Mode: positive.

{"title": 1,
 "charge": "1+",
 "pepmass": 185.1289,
 "peakList": [[84.960, 14], [98.060, 6, "C5H8NO+"], [100.076, 6, "C5H10NO+"], [117.980, 7], [125.108, 27, "C7H13N2+"], [126.092, 100, "C7H12NO+"], [127.095, 6], [143.118, 15, "C7H15N2O+"], [185.129, 22, "C9H17N2O2+ (precursor)"]]}
Assignment: [M+H]+ of C9H16N2O2; best candidate, uncertain: N-[3-(2-oxopyrrolidin-1-yl)propyl]acetamide, CC(=O)NCCCN1CCCC1=O. Estimated probability 0.51. Retention 42 s.
Candidates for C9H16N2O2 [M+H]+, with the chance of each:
- N-[3-(2-oxopyrrolidin-1-yl)propyl]acetamide, CC(=O)NCCCN1CCCC1=O: 0.51
- not listed: 0.49

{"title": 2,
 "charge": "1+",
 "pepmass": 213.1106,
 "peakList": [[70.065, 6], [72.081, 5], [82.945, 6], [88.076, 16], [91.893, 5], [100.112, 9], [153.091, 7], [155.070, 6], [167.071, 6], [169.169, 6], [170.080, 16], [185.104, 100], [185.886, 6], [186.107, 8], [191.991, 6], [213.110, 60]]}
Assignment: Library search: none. Formula: undetermined. Low-mass fragments fit 167.071 C9H11O3+, 155.070 C8H11O3+, 88.076 C4H10NO+, 72.081 C4H10N+, 70.065 C4H8N+. Retention 44 s.

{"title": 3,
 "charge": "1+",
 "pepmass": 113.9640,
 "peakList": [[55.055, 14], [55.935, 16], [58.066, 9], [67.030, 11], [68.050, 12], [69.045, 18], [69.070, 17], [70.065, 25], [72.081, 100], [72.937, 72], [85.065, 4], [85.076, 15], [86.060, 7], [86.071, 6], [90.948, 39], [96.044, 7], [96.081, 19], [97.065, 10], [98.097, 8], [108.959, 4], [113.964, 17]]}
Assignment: Reads as iron adduct ion (FeC2H4NO+). A better scan would help confirm this. Estimated probability 0.95. Retention 46 s.

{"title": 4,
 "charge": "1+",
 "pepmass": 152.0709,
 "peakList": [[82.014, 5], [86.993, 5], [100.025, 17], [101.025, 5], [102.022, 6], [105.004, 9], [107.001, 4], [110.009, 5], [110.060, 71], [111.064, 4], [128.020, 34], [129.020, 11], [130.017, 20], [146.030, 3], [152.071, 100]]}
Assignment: Likely Acetaminophen, CC(=O)Nc1ccc(O)cc1 (C8H9NO2, [M+H]+). Retention 48 s.

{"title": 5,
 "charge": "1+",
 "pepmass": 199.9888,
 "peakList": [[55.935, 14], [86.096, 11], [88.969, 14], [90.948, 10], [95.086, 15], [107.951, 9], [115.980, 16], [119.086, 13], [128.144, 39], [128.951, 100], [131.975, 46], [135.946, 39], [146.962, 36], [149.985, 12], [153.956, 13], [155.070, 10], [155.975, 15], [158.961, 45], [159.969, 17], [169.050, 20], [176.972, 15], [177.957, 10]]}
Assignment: Likely inorganic or metal-containing ion. Estimated probability 0.80. Retention 50 s.

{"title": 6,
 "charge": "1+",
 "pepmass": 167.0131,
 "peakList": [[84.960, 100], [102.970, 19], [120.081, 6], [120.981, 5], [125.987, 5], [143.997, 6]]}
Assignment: Likely inorganic or metal-containing ion. Estimated probability 0.80. Retention 51 s.

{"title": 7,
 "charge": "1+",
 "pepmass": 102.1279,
 "peakList": [[56.050, 1], [56.965, 3], [57.070, 4, "C4H9+"], [58.066, 5, "C3H8N+"], [60.045, 5], [60.056, 1], [61.040, 1], [72.081, 2, "C4H10N+"], [74.060, 1], [74.097, 12, "C4H12N+"], [75.100, 1], [84.045, 1], [84.081, 1], [84.960, 6], [85.029, 2], [85.065, 1], [97.008, 1], [102.128, 100, "C6H16N+ (precursor)"]]}
Assignment: Ion C6H16N+, likely [M+H]+ of C6H15N; structure open. Likely class: Organonitrogen compounds. Estimated probability 0.84. Retention 51 s.
Candidates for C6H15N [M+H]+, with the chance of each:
- Triethylamine, CCN(CC)CC: 0.61
- not listed: 0.39

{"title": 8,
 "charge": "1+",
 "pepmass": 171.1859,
 "peakList": [[72.045, 6], [72.081, 14, "C4H10N+"], [84.960, 9], [88.953, 7], [89.071, 7], [100.112, 100, "C6H14N+"], [101.116, 5], [107.951, 4], [111.081, 17], [113.108, 7, "C6H13N2+"], [128.144, 8, "C8H18N+"], [130.967, 15], [142.147, 24], [148.977, 23], [149.941, 7], [171.186, 8, "C10H23N2+ (precursor)"]]}
Assignment: Ion C10H23N2+, likely [M+H]+ of C10H22N2; structure open. Estimated probability 0.85. Retention 52 s.

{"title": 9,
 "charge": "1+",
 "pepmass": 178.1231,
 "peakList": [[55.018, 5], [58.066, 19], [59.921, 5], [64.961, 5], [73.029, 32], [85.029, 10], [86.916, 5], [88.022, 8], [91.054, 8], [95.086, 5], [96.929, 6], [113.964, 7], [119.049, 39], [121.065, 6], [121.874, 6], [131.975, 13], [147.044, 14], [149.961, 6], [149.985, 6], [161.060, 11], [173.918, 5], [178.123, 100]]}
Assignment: Tentative composition C11H16NO+. Retention 53 s.

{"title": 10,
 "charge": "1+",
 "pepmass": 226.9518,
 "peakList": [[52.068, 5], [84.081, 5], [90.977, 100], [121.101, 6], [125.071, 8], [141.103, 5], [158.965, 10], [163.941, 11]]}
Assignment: Likely inorganic or metal-containing ion. Estimated probability 0.80. Retention 56 s.

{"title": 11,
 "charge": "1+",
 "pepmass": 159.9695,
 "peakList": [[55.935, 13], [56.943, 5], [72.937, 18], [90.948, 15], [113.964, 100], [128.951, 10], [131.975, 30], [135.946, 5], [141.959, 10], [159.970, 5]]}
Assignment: Likely inorganic or metal-containing ion. Estimated probability 0.80. Retention 57 s.

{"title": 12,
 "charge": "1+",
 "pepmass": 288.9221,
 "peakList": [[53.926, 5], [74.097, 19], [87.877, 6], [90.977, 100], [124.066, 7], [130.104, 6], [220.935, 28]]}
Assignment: Likely inorganic or metal-containing ion. A better scan would help confirm this. Estimated probability 0.77. Retention 58 s.

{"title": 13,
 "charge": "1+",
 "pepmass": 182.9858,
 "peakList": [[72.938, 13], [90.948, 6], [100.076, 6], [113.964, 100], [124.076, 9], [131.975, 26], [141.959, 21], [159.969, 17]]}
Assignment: Likely inorganic or metal-containing ion. Estimated probability 0.80. Retention 59 s.

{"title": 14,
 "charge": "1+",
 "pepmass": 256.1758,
 "peakList": [[84.960, 4], [89.060, 100, "C4H9O2+"], [133.086, 64, "C6H13O3+"], [134.090, 5], [140.069, 6], [148.926, 5], [151.097, 6, "C6H15O4+"], [177.112, 11, "C8H17O4+"], [195.123, 7, "C8H19O5+"], [232.929, 4], [239.149, 74, "C10H23O6+"], [240.153, 9]]}
Assignment: Likely pentaethylene glycol, OCCOCCOCCOCCOCCO (C10H22O6, [M+NH4]+). Likely class: Organooxygen compounds. Estimated probability 0.90. Retention 59 s.
Candidates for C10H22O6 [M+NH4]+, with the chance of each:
- pentaethylene glycol, OCCOCCOCCOCCOCCO: 0.90
- not listed: 0.10

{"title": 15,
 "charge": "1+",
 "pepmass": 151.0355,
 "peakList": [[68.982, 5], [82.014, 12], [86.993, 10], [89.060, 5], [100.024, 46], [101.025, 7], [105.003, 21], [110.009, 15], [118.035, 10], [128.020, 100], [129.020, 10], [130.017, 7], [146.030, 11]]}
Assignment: Reads as magnesium adduct ion (MgC5H7N2O2+). Estimated probability 0.79. Retention 61 s.

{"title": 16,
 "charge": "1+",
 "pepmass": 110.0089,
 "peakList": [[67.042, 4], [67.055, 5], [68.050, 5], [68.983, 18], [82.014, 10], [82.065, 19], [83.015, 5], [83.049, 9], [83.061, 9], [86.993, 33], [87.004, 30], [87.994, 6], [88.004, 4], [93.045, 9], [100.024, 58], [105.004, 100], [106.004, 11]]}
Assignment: Reads as magnesium adduct ion (MgC3H4NO2+). Estimated probability 0.79. Retention 61 s.

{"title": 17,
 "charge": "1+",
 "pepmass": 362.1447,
 "peakList": [[80.948, 4], [90.977, 13], [123.045, 11, "C7H7O2+"], [125.060, 8, "C7H9O2+"], [151.076, 100, "C9H11O2+"], [152.079, 12], [164.921, 7], [169.050, 33, "C8H9O4+"]]}
Assignment: Ion C15H24NO9+, likely [M+NH4]+ of C15H20O9; structure open. Likely class: Organooxygen compounds. A better scan would help confirm this. Estimated probability 0.77. Retention 63 s.

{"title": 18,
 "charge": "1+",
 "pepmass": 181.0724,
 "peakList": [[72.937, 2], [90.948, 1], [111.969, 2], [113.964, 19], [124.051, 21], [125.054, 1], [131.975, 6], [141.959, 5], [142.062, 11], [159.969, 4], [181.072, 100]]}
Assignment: Likely Theophylline, Cn1c(=O)c2[nH]cnc2n(C)c1=O (C7H8N4O2, [M+H]+). Retention 64 s.

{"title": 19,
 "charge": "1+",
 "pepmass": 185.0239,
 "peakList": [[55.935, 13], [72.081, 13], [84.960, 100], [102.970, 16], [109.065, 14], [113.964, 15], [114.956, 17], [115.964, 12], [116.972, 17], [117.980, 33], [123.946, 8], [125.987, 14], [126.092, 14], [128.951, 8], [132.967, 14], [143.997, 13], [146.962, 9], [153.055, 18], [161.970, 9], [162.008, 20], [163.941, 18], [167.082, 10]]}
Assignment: Likely inorganic or metal-containing ion. Estimated probability 0.80. Retention 64 s.

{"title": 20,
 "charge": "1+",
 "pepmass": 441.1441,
 "peakList": [[85.029, 15, "C4H5O2+"], [92.050, 5, "C6H6N+"], [94.065, 30, "C6H8N+"], [108.045, 54, "C6H6NO+"], [118.065, 10, "C8H8N+"], [124.040, 9, "C6H6NO2+"], [124.087, 60, "C6H10N3+"], [125.090, 6], [134.061, 7, "C8H8NO+"], [136.076, 6, "C8H10NO+"], [156.012, 8, "C6H6NO2S+"], [160.076, 6, "C10H10NO+"], [204.044, 89], [205.048, 8], [249.062, 7, "C10H9N4O4+"], [254.103, 6, "C12H16NO5+"], [267.939, 5], [279.091, 11, "C12H15N4O2S+"], [318.065, 13, "C12H16NO7S+"], [321.103, 11, "C14H17N4O3S+"], [425.350, 5], [441.145, 100, "C18H25N4O7S+ (precursor)"]]}
Assignment: Likely Cc1cc(C)nc(NS(=O)(=O)c2ccc(NC3OC(CO)C(O)C(O)C3O)cc2)n1 (C18H24N4O7S, [M+H]+). Estimated probability 0.71. Retention 67 s.
Candidates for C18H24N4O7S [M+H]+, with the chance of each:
- Cc1cc(C)nc(NS(=O)(=O)c2ccc(NC3OC(CO)C(O)C(O)C3O)cc2)n1: 0.71
- not listed: 0.29

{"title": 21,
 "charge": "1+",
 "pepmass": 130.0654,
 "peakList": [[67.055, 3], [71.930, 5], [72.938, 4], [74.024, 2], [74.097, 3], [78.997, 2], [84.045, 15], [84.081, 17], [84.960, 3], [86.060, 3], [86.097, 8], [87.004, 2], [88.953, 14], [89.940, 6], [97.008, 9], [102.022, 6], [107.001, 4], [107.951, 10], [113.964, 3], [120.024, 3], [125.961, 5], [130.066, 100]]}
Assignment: Tentative composition C9H8N+. Possibly formed in the source. Retention 67 s.

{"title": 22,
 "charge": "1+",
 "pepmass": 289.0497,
 "peakList": [[56.965, 6], [84.960, 5], [90.977, 13], [174.023, 9], [192.034, 7], [215.050, 8], [217.065, 18, "C16H9O+"], [235.076, 4], [243.044, 9], [261.055, 100, "C17H9O3+"], [262.059, 15], [279.066, 24]]}
Assignment: Tentative composition C18H9O4+. Estimated probability 0.58. Retention 68 s.

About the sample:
Organism: Homo sapiens
Mass spectrometer: Q Exactive
Material: serum
Study: U19 T1000 Serum Untargeted Metabolomics
